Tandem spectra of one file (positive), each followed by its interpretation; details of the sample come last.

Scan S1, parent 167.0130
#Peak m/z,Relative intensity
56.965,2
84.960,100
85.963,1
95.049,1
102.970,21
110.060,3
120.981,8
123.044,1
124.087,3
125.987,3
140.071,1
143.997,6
Reads as inorganic or metal-containing ion. RT = 3.0 min

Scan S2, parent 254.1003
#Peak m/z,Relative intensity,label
69.070,2,
71.049,2,
80.948,1,
83.050,9,C5H7O+
83.085,2,
85.065,1,
86.060,5,C4H8NO+
87.044,60,C4H7O2+
95.086,2,
101.060,14,C5H9O2+
107.086,1,
158.081,5,C7H12NO3+ (C3H5NaO2 lost)
172.097,100,C8H14NO3+ (C2H3NaO2 lost)
173.101,10,
186.113,18,C9H16NO3+ (CHNaO2 lost)
187.116,1,
194.079,6,C8H13NNaO3+ (C2H4O2 lost)
254.100,15,C10H17NNaO5+ (precursor)
[M+Na]+ of C10H17NO5; best candidate, uncertain: 2-[acetyl(2-acetyloxyethyl)amino]ethyl acetate, CC(=O)OCCN(CCOC(C)=O)C(C)=O. RT = 2.7 min.
Possible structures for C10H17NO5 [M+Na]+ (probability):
  64% 2-[acetyl(2-acetyloxyethyl)amino]ethyl acetate, CC(=O)OCCN(CCOC(C)=O)C(C)=O
  36% something else

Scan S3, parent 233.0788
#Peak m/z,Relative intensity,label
73.029,15,C3H5O2+
84.959,2,
86.060,3,
86.097,2,
87.044,100,C4H7O2+
88.021,2,
88.048,4,
91.054,3,
101.060,6,C5H9O2+
112.076,2,
117.070,2,
158.082,3,
172.097,48,
173.100,3,
188.092,3,
233.079,61,C11H14NaO4+ (precursor)
Likely formula C11H14O4 ([M+Na]+, ion C11H14NaO4+). This scan alone may not settle the call. RT = 3.0 min

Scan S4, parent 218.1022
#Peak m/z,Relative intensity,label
73.029,62,C3H5O2+
80.948,39,
82.945,22,
86.060,20,C4H8NO+
87.044,94,C4H7O2+
88.048,4,
90.977,13,
112.076,4,C6H10NO+
131.084,3,
158.082,100,C7H12NO3+ (C2H4O2 lost)
159.085,6,
172.097,15,C8H14NO3+ (CH2O2 lost)
172.952,4,
190.953,2,
Likely formula C9H15NO5 ([M+H]+, ion C9H16NO5+). This scan alone may not settle the call. RT = 3.0 min.
Possible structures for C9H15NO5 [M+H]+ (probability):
  12% 2-[2-acetyloxyethyl(formyl)amino]ethyl acetate, CC(=O)OCCN(C=O)CCOC(C)=O
  88% something else

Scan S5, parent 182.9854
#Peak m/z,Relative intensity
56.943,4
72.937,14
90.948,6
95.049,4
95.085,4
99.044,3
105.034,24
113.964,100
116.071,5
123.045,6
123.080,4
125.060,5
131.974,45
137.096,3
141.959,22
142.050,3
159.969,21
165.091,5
Reads as inorganic or metal-containing ion. This scan alone may not settle the call. RT = 2.8 min

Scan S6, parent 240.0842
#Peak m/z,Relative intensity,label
59.050,13,C3H7O+
73.029,6,C3H5O2+
86.060,4,C4H8NO+
87.044,68,C4H7O2+
88.048,1,
89.060,3,
95.086,1,
99.044,1,
105.034,21,C7H5O+
152.032,1,
158.081,26,C7H12NO3+ (C2H3NaO2 lost)
159.085,1,
163.076,18,
164.080,2,
172.097,100,C8H14NO3+ (CHNaO2 lost)
173.101,8,
180.063,3,
240.085,17,C9H15NNaO5+ (precursor)
Likely formula C9H15NO5 ([M+Na]+, ion C9H15NNaO5+). This ion alone may not settle the call. RT = 3.0 min

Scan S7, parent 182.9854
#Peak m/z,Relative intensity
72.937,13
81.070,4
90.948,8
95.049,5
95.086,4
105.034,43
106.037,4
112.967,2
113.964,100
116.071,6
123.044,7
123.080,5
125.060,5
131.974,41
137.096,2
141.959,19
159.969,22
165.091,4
Reads as inorganic or metal-containing ion. RT = 3.0 min

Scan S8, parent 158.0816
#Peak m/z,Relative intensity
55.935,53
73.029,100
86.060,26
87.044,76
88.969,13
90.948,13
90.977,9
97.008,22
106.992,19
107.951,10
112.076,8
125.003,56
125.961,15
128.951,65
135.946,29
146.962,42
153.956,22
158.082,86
Ion formula probably C7H12NO3+. Some main peaks are unassigned, so the spectrum may be mixed. RT = 2.7 min

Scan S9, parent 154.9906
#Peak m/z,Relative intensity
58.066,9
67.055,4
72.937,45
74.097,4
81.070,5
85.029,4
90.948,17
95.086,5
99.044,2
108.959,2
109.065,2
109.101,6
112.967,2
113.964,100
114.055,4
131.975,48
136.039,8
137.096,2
Reads as inorganic or metal-containing ion. RT = 2.7 min

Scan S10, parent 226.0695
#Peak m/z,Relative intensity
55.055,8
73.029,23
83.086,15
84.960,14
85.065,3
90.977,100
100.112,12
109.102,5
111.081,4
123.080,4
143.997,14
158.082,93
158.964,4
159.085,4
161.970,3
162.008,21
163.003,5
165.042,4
By mass alone: 83.086 C6H11+, 73.029 C3H5O2+, 55.055 C4H7+. RT = 3.0 min

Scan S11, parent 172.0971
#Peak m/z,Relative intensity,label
72.045,8,C3H6NO+
83.086,3,
86.060,4,C4H8NO+ (C4H6O2 lost)
87.044,100,C4H7O2+ (C4H7NO lost)
88.048,4,
88.953,5,
89.071,12,
101.060,4,C5H9O2+ (C3H5NO lost)
107.951,3,
111.044,3,
122.019,16,
125.961,3,
130.967,7,
132.004,6,
148.977,15,
149.940,7,
150.014,29,
172.097,24,C8H14NO3+ (precursor)
Ion formula probably C8H14NO3+. RT = 2.6 min

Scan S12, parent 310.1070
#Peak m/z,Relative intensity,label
59.050,7,C3H7O+
71.049,5,C4H7O+
80.948,3,
83.049,22,C5H7O+
85.065,3,C5H9O+
87.044,2,C4H7O2+
99.044,3,C5H7O2+
101.060,2,C5H9O2+
108.044,6,C6H6NO+
127.076,4,
156.011,9,
156.077,11,
210.054,2,C13H8NO2+
238.086,26,C15H12NO2+ (C3H4O2 lost)
245.104,4,
282.076,35,C16H12NO4+ (C2H4 lost)
283.079,8,
310.107,100,C18H16NO4+ (precursor)
Ion formula probably C18H16NO4+. RT = 3.0 min.
Possible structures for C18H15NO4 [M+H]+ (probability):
  7% ethyl 4-(1,3-dioxo-4H-isoquinolin-2-yl)benzoate, CCOC(=O)c1ccc(N2C(=O)Cc3ccccc3C2=O)cc1
  3% ethyl 4-[(2-oxochromen-4-yl)amino]benzoate, CCOC(=O)c1ccc(Nc2cc(=O)oc3ccccc23)cc1
  90% something else

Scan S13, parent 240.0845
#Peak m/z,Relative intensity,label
59.050,8,C3H7O+
73.029,7,C3H5O2+
86.060,6,C4H8NO+
87.044,79,C4H7O2+
88.048,4,
89.060,5,C4H9O2+
105.034,14,C7H5O+
106.037,1,
119.085,1,
123.080,2,
158.082,30,C7H12NO3+ (C2H3NaO2 lost)
159.084,2,
161.097,1,
163.076,13,
172.097,100,C8H14NO3+ (CHNaO2 lost)
173.101,10,
180.064,2,
240.084,20,C9H15NNaO5+ (precursor)
Likely formula C9H15NO5 ([M+Na]+, ion C9H15NNaO5+). This ion alone may not settle the call. RT = 2.8 min

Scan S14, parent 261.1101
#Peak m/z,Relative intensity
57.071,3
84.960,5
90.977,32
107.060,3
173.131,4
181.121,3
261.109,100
Ion formula probably C13H18NaO4+. This ion alone may not settle the call. RT = 2.8 min

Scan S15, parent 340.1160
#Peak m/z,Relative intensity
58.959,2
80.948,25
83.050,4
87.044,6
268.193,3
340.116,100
Ion formula probably C17H19NNaO5+. This ion alone may not settle the call. RT = 2.6 min

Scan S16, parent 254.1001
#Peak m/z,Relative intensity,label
57.070,2,
59.049,2,
71.050,2,
80.948,2,
83.049,5,C5H7O+
86.060,2,
87.044,65,C4H7O2+
88.048,2,
93.070,2,
95.086,1,
101.060,15,C5H9O2+
121.101,2,
172.097,100,C8H14NO3+ (C2H3NaO2 lost)
173.101,10,
186.113,16,C9H16NO3+ (CHNaO2 lost)
187.115,2,
194.079,6,C8H13NNaO3+ (C2H4O2 lost)
254.100,18,C10H17NNaO5+ (precursor)
[M+Na]+ of C10H17NO5; best candidate, uncertain: 2-[acetyl(2-acetyloxyethyl)amino]ethyl acetate, CC(=O)OCCN(CCOC(C)=O)C(C)=O. RT = 2.9 min.
Possible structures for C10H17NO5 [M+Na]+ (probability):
  64% 2-[acetyl(2-acetyloxyethyl)amino]ethyl acetate, CC(=O)OCCN(CCOC(C)=O)C(C)=O
  36% something else

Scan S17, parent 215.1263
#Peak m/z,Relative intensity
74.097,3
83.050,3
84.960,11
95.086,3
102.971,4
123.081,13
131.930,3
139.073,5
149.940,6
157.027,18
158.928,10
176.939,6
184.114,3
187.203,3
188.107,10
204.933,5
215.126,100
The ion is C11H19O4+. This scan alone may not settle the call. RT = 2.7 min

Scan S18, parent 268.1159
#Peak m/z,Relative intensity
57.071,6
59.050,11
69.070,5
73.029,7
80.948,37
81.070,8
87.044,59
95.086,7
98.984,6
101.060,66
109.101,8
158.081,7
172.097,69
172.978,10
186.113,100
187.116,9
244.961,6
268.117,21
By mass alone: 87.044 C4H7O2+, 73.029 C3H5O2+, 69.070 C5H9+, 59.050 C3H7O+, 57.071 C4H9+. RT = 3.0 min

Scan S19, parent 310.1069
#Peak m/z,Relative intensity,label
58.066,7,C3H8N+
59.050,5,C3H7O+
71.050,4,C4H7O+
80.948,2,
83.049,13,C5H7O+
87.044,4,C4H7O2+
108.044,5,C6H6NO+
127.076,4,
141.091,2,
156.011,14,
156.077,16,
210.055,4,C13H8NO2+
238.087,26,C15H12NO2+ (C3H4O2 lost)
239.090,6,
245.103,4,
282.076,26,C16H12NO4+ (C2H4 lost)
283.079,6,
310.107,100,C18H16NO4+ (precursor)
Ion formula probably C18H16NO4+. RT = 2.8 min.
Possible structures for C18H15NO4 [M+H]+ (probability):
  8% ethyl 4-(1,3-dioxo-4H-isoquinolin-2-yl)benzoate, CCOC(=O)c1ccc(N2C(=O)Cc3ccccc3C2=O)cc1
  3% ethyl 4-[(2-oxochromen-4-yl)amino]benzoate, CCOC(=O)c1ccc(Nc2cc(=O)oc3ccccc23)cc1
  89% something else

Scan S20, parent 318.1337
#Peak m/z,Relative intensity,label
113.863,1,
228.100,2,
272.092,100,C15H14NO4+ (C2H6O lost)
273.095,15,
290.070,3,
290.102,68,C15H16NO5+ (C2H4 lost)
291.106,7,
300.122,3,
318.134,11,C17H20NO5+ (precursor)
Likely formula C17H19NO5 ([M+H]+, ion C17H20NO5+). RT = 2.6 min

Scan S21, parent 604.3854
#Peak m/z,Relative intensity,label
87.044,39,C4H7O2+
121.065,13,C8H9O+
163.076,6,C10H11O2+
177.128,100,C12H17O+
178.131,7,
207.102,59,C12H15O3+
219.137,5,C14H19O2+
263.164,65,C16H23O3+
264.168,7,
505.102,4,
573.152,4,
Likely Cc1cc(CCC(=O)OCCOCCOCCOC(=O)CCc2cc(C)c(O)c(C(C)(C)C)c2)cc(C(C)(C)C)c1O (C34H50O8, [M+NH4]+). RT = 2.7 min.
Possible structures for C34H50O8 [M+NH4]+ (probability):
  85% Cc1cc(CCC(=O)OCCOCCOCCOC(=O)CCc2cc(C)c(O)c(C(C)(C)C)c2)cc(C(C)(C)C)c1O
  15% something else

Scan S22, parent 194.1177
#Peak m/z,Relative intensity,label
58.066,17,C3H8N+
59.050,2,C3H7O+
59.073,1,
89.060,1,
107.049,2,
135.044,50,C8H7O2+ (C3H9N lost)
136.048,5,
138.066,3,
194.118,100,C11H16NO2+ (precursor)
[M]+ of C11H16NO2; a weak lead is (4-carboxyphenyl)methyl-trimethylazanium, C[N+](C)(C)Cc1ccc(C(=O)O)cc1 or something close to it. RT = 3.0 min.
Possible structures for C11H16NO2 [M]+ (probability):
  40% (4-carboxyphenyl)methyl-trimethylazanium, C[N+](C)(C)Cc1ccc(C(=O)O)cc1
  6% (3-carboxyphenyl)methyl-trimethylazanium, C[N+](C)(C)Cc1cccc(C(=O)O)c1
  54% something else

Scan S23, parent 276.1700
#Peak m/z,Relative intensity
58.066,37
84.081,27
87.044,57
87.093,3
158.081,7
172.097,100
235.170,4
By mass alone: 87.044 C4H7O2+, 84.081 C5H10N+, 58.066 C3H8N+. Often a marker: 84.081 (lysine or pipecolate immonium); isomers are possible. RT = 2.7 min

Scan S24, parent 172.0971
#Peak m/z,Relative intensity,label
55.055,2,
72.045,6,C3H6NO+
83.086,2,
86.060,3,
87.044,100,C4H7O2+ (C4H7NO lost)
88.048,4,
88.953,4,
89.071,10,
101.060,4,
107.950,2,
122.019,10,
125.961,2,
130.967,6,
132.004,4,
148.977,9,
149.941,4,
150.014,20,
172.097,23,C8H14NO3+ (precursor)
Ion formula probably C8H14NO3+. RT = 3.0 min

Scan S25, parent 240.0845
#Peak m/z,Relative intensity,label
57.070,2,
59.050,12,C3H7O+
69.071,1,
73.029,6,C3H5O2+
81.070,2,
86.060,4,C4H8NO+
87.044,81,C4H7O2+
88.048,1,
89.060,3,
95.049,2,
105.034,21,C7H5O+
152.032,3,
158.081,25,C7H12NO3+ (C2H3NaO2 lost)
163.076,16,
172.097,100,C8H14NO3+ (CHNaO2 lost)
173.100,9,
180.063,5,C7H11NNaO3+ (C2H4O2 lost)
240.084,19,C9H15NNaO5+ (precursor)
Likely formula C9H15NO5 ([M+Na]+, ion C9H15NNaO5+). This ion alone may not settle the call. RT = 2.6 min

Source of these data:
Species: Homo sapiens
MS platform: Q Exactive
Method: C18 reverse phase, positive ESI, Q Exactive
Extract: ethanol-water (9:1)
Run type: standard
MassIVE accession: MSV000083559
